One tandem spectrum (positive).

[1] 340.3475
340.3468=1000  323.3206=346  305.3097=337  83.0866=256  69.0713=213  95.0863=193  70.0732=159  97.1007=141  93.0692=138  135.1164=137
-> Best ion formula, uncertain: C22H44NO+. The selected precursor is its M+2 isotope peak. RT = 9.7 min

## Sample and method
Source given for the study: unidentified soil organisms
Instrument: TripleTOF 5600
This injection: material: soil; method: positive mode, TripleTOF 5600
Title: Nitrogen deposition soil samples
Repository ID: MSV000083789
